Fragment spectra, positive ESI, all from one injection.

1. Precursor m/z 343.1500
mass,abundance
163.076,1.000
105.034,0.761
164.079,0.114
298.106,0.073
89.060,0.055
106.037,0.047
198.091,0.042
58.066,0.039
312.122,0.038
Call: By mass alone: 89.060 C4H9O2+. Candidate ion formulas, none certain: C15H23N2O7+ (87% of fragment height). Elutes at 2.3 min.

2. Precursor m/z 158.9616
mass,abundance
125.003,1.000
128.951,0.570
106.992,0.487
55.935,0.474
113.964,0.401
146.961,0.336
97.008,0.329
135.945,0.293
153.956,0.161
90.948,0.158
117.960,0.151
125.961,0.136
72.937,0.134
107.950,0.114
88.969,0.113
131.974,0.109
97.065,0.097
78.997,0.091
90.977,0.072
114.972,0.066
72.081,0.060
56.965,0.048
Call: Likely inorganic or metal-containing ion. Elutes at 2.3 min.

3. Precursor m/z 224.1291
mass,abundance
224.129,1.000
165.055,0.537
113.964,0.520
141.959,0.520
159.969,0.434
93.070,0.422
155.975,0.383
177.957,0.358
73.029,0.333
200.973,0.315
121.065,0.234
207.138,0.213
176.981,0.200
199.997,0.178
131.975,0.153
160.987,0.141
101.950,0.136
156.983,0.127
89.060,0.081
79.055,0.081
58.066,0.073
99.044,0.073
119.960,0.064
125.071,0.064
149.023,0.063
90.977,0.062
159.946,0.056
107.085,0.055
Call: Ion formula probably C12H18NO3+. Some main peaks are unassigned, so the spectrum may be mixed. Elutes at 2.3 min.

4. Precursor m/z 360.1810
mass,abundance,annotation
163.076,1.000,C10H11O2+
105.034,0.332,C7H5O+
332.077,0.160,
164.079,0.098,
149.060,0.097,C9H9O2+
Call: Tentatively Di(propylene glycol) dibenzoate, CC(COCC(C)OC(=O)c1ccccc1)OC(=O)c1ccccc1 (C20H22O5, [M+NH4]+). Likely class: Benzene and substituted derivatives. Elutes at 2.4 min.
Possible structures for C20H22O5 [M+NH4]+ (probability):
Di(propylene glycol) dibenzoate, CC(COCC(C)OC(=O)c1ccccc1)OC(=O)c1ccccc1, p=0.62
2-(2-benzoyloxypropoxy)propyl benzoate, CC(COC(=O)c1ccccc1)OCC(C)OC(=O)c1ccccc1, p=0.14
2-(1-benzoyloxypropan-2-yloxy)propyl benzoate, CC(COC(=O)c1ccccc1)OC(C)COC(=O)c1ccccc1, p=0.06
3-(3-benzoyloxypropoxy)propyl benzoate, O=C(OCCCOCCCOC(=O)c1ccccc1)c1ccccc1, p=0.04
not listed, p=0.14

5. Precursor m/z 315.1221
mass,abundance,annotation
149.060,1.000,C9H9O2+ (*CCOC(=O)c1ccccc1)
105.034,0.148,C7H5O+ benzoyl
150.063,0.108,
Call: Likely Diethylene glycol dibenzoate, O=C(OCCOCCOC(=O)c1ccccc1)c1ccccc1 (C18H18O5, [M+H]+). Elutes at 2.4 min.
Possible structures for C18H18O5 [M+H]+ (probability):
Diethylene glycol dibenzoate, O=C(OCCOCCOC(=O)c1ccccc1)c1ccccc1, p=0.84
not listed, p=0.16

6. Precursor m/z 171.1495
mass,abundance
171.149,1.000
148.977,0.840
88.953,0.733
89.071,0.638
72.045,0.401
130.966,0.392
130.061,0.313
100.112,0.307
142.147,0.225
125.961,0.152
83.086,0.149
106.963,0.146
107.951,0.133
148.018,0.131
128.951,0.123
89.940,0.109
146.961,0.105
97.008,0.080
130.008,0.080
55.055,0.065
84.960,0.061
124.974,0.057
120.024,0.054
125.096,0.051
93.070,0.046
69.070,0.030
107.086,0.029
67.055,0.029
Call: Likely formula C9H18N2O ([M+H]+, ion C9H19N2O+). Some main peaks are unassigned, so the spectrum may be mixed. Elutes at 2.4 min.

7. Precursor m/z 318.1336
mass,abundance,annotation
290.102,1.000,C15H16NO5+ (loss of C2H4)
272.091,0.572,C15H14NO4+ (loss of C2H6O)
318.133,0.459,C17H20NO5+ (precursor)
291.105,0.152,
273.095,0.091,
163.099,0.089,
228.103,0.080,C14H14NO2+ (loss of C3H6O3)
200.107,0.054,C13H14NO+
151.066,0.048,
149.060,0.044,C9H9O2+
150.063,0.042,
Call: Likely formula C17H19NO5 ([M+H]+, ion C17H20NO5+). Elutes at 2.4 min.

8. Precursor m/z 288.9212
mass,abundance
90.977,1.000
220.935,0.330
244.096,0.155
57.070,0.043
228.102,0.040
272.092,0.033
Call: Likely inorganic or metal-containing ion. Elutes at 2.4 min.

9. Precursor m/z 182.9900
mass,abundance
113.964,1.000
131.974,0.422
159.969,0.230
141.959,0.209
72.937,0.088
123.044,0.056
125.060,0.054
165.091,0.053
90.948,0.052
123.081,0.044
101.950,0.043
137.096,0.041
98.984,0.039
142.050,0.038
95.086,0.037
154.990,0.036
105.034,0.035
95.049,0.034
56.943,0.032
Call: Likely inorganic or metal-containing ion. A better scan would help confirm this. Elutes at 2.4 min.

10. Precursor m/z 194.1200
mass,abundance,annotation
194.117,1.000,C11H16NO2+ (precursor)
89.060,0.628,
135.044,0.472,C8H7O2+ (loss of C3H9N)
59.050,0.246,C3H7O+
58.066,0.141,C3H8N+
133.086,0.130,
87.044,0.054,C4H7O2+
107.086,0.048,C8H11+ (loss of C3H5NO2)
130.017,0.028,
170.973,0.028,
107.049,0.027,C7H7O+ (loss of C4H9NO)
111.968,0.024,
121.101,0.022,
101.096,0.021,
135.116,0.021,
84.960,0.020,
93.070,0.020,
151.097,0.020,
57.070,0.019,
109.958,0.019,
Call: Likely formula C11H15NO2 ([M+H]+, ion C11H16NO2+). Elutes at 2.4 min.

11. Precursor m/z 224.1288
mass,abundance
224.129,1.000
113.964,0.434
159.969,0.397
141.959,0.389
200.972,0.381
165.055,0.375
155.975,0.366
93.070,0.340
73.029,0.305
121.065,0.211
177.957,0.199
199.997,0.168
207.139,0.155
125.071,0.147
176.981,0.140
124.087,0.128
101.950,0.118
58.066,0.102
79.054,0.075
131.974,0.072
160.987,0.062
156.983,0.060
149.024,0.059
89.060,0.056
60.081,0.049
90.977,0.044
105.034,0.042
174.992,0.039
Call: Ion formula probably C12H18NO3+. A better scan would help confirm this. Some main peaks are unassigned, so the spectrum may be mixed. Elutes at 2.5 min.

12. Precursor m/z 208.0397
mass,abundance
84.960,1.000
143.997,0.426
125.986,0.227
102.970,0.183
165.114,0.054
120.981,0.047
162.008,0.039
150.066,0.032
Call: Reads as calcium adduct ion (CaC7H10N3O2+). Elutes at 2.5 min.

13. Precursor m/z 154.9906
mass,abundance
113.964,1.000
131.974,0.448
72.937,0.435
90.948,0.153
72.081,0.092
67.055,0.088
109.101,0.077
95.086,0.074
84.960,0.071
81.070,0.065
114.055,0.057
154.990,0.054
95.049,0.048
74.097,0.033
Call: Likely inorganic or metal-containing ion. Elutes at 2.5 min.

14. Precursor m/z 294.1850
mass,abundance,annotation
276.174,1.000,C20H22N+ (loss of H2O)
294.185,0.466,C20H24NO+ (precursor)
58.066,0.388,C3H8N+ dimethyliminium
231.117,0.385,C18H15+ (loss of C2H9NO)
277.178,0.278,
216.094,0.178,C17H12+•
84.081,0.159,C5H10N+
193.102,0.132,C15H13+
191.086,0.113,C15H11+
205.101,0.097,C16H13+ (loss of C4H11NO)
232.120,0.080,
233.133,0.052,C18H17+ (loss of C2H7NO)
117.070,0.037,
91.054,0.036,
249.127,0.034,
115.054,0.034,
215.086,0.034,
90.977,0.030,
Call: Likely E-10-Hydroxyamitriptyline, CN(C)CCC=C1c2ccccc2CC(O)c2ccccc21 (C20H23NO, [M+H]+). Likely class: Dibenzocycloheptenes. Elutes at 2.5 min.
Possible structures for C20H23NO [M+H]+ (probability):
E-10-Hydroxyamitriptyline, CN(C)CCC=C1c2ccccc2CC(O)c2ccccc21, p=0.73
CN(C)CCCC1(O)c2ccccc2C=Cc2ccccc21, p=0.05
not listed, p=0.22

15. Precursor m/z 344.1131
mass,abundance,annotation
163.076,1.000,C10H11O2+
105.034,0.697,C7H5O+
316.082,0.584,C16H14NO6+ (loss of C2H4)
164.079,0.143,
317.085,0.121,
106.037,0.072,
298.070,0.062,C16H12NO5+ (loss of C2H6O)
89.060,0.062,C4H9O2+
270.075,0.045,C15H12NO4+ (loss of C3H6O2)
Call: Likely formula C18H17NO6 ([M+H]+, ion C18H18NO6+). A better scan would help confirm this. Elutes at 2.5 min.

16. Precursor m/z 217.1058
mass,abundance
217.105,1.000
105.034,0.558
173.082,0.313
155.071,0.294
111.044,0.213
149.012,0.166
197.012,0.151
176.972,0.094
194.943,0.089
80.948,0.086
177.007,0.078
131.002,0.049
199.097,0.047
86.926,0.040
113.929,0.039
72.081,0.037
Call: Candidate ion formulas, none certain: C10H17O5+ (48% of fragment height). The first would be C10H16O5 as [M+H]+. If C10H17O5+: fragment formulas: 199.097 C10H15O4+, 173.082 C8H13O4+, 155.071 C8H11O3+, 111.044 C6H7O2+, 105.034 C7H5O+. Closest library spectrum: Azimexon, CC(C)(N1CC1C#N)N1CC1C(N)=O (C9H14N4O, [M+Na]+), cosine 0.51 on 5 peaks; too weak to name it. Elutes at 2.5 min.

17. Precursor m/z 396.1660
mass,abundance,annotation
396.166,1.000,C19H26NO8+ (precursor)
204.102,0.518,C12H14NO2+
364.139,0.497,C18H22NO7+ (loss of CH4O)
222.113,0.311,C12H16NO3+
176.107,0.206,C11H14NO+
250.107,0.170,C13H16NO4+
378.155,0.160,C19H24NO7+ (loss of H2O)
350.125,0.153,C17H20NO7+ (loss of C2H6O)
232.097,0.103,C13H14NO3+
365.142,0.099,
318.098,0.088,C16H16NO6+ (loss of C3H10O2)
205.105,0.067,
300.086,0.064,C16H14NO5+ (loss of C3H12O3)
194.082,0.060,C10H12NO3+
244.097,0.052,C14H14NO3+
272.091,0.048,
379.159,0.045,
256.097,0.045,
188.107,0.045,C12H14NO+
244.133,0.032,C15H18NO2+
314.101,0.031,C17H16NO5+ (loss of C2H10O3)
328.118,0.029,C18H18NO5+ (loss of CH8O3)
254.081,0.027,
300.120,0.021,
251.112,0.018,
223.116,0.017,
288.123,0.016,
Call: Ion formula probably C19H26NO8+. Another ion of the same compound would help confirm this. Elutes at 2.5 min.

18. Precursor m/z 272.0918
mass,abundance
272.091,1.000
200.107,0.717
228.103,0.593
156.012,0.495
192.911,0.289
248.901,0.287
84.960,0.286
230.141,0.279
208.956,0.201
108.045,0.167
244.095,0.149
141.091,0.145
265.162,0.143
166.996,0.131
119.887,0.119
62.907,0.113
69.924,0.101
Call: Ion formula probably C15H14NO4+. Possibly formed in the source. Elutes at 2.5 min.

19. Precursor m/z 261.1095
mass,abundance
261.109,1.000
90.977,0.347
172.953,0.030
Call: Likely inorganic or metal-containing ion. Elutes at 2.6 min.

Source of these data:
Organism or sample type: Homo sapiens
MS platform: Q Exactive
Study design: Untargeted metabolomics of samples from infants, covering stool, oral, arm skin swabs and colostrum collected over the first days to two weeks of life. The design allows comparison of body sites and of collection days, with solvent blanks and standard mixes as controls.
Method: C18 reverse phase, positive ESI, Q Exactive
Extract: ethanol-water (9:1)
Run type: standard
Keywords: SEED, untargeted metabolomics, fecal
Accession: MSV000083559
